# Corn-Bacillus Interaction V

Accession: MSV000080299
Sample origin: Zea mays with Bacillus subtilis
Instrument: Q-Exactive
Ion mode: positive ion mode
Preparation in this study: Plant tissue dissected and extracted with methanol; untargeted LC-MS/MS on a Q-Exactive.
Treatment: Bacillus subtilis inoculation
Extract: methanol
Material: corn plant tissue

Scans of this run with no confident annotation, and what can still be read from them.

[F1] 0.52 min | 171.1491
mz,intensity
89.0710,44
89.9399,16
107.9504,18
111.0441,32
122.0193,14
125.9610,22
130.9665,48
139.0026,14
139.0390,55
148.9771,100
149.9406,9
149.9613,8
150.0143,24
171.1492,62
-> Best ion formula, uncertain: C9H19N2O+. May be an in-source fragment. Much of the strong signal is not assigned to this ion.

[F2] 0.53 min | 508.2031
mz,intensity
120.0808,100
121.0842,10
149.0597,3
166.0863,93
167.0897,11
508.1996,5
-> Best ion formula, uncertain: C21H34NO13+. This ion alone may not settle the call.
Fragment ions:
  120.0808 = C8H10N+
  166.0863 = C9H12NO2+
  508.1996 = C21H34NO13+ precursor

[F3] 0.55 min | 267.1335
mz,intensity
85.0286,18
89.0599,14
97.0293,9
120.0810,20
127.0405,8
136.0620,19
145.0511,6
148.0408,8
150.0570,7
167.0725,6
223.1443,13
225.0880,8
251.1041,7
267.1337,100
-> Neutral losses: CO2 to 223.1443. Small ions: 120.0810 C8H10N+, 97.0293 C5H5O2+, 89.0599 C4H9O2+, 85.0286 C4H5O2+.

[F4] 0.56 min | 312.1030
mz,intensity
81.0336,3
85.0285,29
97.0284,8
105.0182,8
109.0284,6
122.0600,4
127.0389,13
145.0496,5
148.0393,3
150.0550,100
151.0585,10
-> Small ions: 105.0182 C3H5O4+, 85.0285 C4H5O2+.

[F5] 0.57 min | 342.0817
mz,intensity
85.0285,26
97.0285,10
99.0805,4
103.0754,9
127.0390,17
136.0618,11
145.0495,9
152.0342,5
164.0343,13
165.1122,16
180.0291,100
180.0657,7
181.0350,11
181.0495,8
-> C14H16NO9+; most likely C14H15NO9 as [M+H]+. No structure assigned.
Fragment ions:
  85.0285 = C4H5O2+
  97.0285 = C5H5O2+
  99.0805 = C6H11O+
  103.0754 = C5H11O2+
  127.0390 = C6H7O3+
  145.0495 = C6H9O4+ loss of C8H7NO5
  152.0342 = C7H6NO3+ loss of C7H10O6
  164.0343 = C8H6NO3+ loss of C6H10O6
  180.0291 = C8H6NO4+ loss of C6H10O5
  180.0657 = C9H10NO3+ loss of C5H6O6
  181.0495 = C9H9O4+ loss of C5H7NO5

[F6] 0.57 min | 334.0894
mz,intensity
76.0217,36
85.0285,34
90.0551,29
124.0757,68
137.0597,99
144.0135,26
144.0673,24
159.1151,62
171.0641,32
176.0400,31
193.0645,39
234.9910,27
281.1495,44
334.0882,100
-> Best ion formula, uncertain: C14H17NNaO7+. This ion alone may not settle the call.

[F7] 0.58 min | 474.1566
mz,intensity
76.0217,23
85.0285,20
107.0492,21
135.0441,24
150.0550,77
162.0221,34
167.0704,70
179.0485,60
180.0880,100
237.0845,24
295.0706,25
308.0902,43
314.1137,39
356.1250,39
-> C19H28N3O9S+; most likely C19H27N3O9S as [M+H]+. No structure assigned. Class: Carboxylic acids and derivatives.
Fragment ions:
  76.0217 = C2H6NS+
  85.0285 = C4H5O2+
  107.0492 = C7H7O+
  135.0441 = C8H7O2+
  150.0550 = C8H8NO2+
  162.0221 = C5H8NO3S+
  167.0704 = C9H11O3+
  295.0706 = C16H11N2O4+ loss of C3H17NO5S
  314.1137 = C16H16N3O4+ loss of C3H12O5S
  356.1250 = C18H18N3O5+ loss of CH10O4S
Possible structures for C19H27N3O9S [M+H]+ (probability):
  COc1cc(C(CO)SCC(NC(=O)CCC(N)C(=O)O)C(=O)NCC(=O)O)ccc1O (in silico): 12%
  none of these: 88%

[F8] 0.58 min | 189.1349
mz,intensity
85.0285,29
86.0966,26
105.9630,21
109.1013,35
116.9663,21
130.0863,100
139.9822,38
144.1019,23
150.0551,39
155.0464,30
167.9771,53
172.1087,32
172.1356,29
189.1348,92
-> Best ion formula, uncertain: C7H17N4O2+. This spectrum alone may not be enough to confirm it. Much of the strong signal is not assigned to this ion.

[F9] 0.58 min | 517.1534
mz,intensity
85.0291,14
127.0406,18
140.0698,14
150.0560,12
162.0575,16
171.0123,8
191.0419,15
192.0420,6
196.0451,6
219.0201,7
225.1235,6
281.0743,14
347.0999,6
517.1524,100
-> Best ion formula, uncertain: C20H30NaO14+. This scan alone may not settle the call.

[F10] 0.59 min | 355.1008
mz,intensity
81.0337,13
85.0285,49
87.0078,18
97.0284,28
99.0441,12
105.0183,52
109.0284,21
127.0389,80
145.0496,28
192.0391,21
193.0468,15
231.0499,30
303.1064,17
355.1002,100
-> C14H20NaO9+; most likely C14H20O9 as [M+Na]+. No structure assigned.
Fragment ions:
  81.0337 = C5H5O+
  85.0285 = C4H5O2+
  87.0078 = C3H3O3+
  97.0284 = C5H5O2+
  99.0441 = C5H7O2+
  105.0183 = C3H5O4+
  109.0284 = C6H5O2+
  127.0389 = C6H7O3+
  145.0496 = C6H9O4+
  192.0391 = C8H9NaO4+•
  193.0468 = C8H10NaO4+ loss of C6H10O5
  231.0499 = C9H11O7+ loss of C5H9NaO2
  355.1002 = C14H20NaO9+ precursor
Possible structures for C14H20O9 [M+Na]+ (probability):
  Koaburaside, COc1cc(OC2OC(CO)C(O)C(O)C2O)cc(OC)c1O: 7%
  Leonuriside A, COc1cc(O)cc(OC)c1OC1OC(CO)C(O)C(O)C1O: 4%
  none of these: 89%

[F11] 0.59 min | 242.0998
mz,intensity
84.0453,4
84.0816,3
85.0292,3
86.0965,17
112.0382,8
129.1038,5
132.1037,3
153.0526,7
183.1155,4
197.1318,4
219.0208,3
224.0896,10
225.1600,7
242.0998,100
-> Tentatively pantothenic acid, CC(C)(CO)C(O)C(=O)NCCC(=O)O (C9H17NO5, [M+Na]+).
Fragment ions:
  84.0453 = C4H6NO+ loss of C5H11NaO4
  84.0816 = C5H10N+ loss of C4H7NaO5
  85.0292 = C4H5O2+ loss of C5H12NNaO3
  86.0965 = C5H12N+ loss of C4H5NaO5
  153.0526 = C6H10NaO3+ loss of C3H7NO2
  224.0896 = C9H15NNaO4+ loss of H2O
  242.0998 = C9H17NNaO5+ precursor
Possible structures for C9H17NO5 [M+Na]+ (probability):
  pantothenic acid, CC(C)(CO)C(O)C(=O)NCCC(=O)O: 58%
  none of these: 42%

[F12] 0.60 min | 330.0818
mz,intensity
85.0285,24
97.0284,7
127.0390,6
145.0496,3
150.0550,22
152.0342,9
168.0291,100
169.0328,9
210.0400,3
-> C13H16NO9+; most likely C13H15NO9 as [M+H]+. No structure assigned.
Fragment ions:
  85.0285 = C4H5O2+
  97.0284 = C5H5O2+
  127.0390 = C6H7O3+
  150.0550 = C8H8NO2+ loss of C5H8O7
  152.0342 = C7H6NO3+ loss of C6H10O6
  168.0291 = C7H6NO4+ loss of C6H10O5

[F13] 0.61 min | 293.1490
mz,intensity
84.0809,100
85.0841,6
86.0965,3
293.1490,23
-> Best ion formula, uncertain: C15H21N2O4+.
Fragment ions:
  84.0809 = C5H10N+
  293.1490 = C15H21N2O4+ precursor

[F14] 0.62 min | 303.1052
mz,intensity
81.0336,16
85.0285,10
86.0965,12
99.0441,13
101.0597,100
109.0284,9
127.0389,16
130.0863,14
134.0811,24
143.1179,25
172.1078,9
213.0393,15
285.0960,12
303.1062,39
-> Formula candidates: C9H15N6O6+ (96% of fragment height). Neutral losses: H2O to 285.0960. Small ions: 172.1078 C7H14N3O2+, 134.0811 C5H12NO3+, 86.0965 C5H12N+, 85.0285 C4H5O2+, 81.0336 C5H5O+.

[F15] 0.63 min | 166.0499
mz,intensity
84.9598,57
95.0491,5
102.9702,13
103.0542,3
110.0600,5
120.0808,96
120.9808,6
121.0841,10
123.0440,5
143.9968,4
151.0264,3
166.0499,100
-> Best ion formula, uncertain: C8H8NO3+. This scan alone may not settle the call. Much of the strong signal is not assigned to this ion.
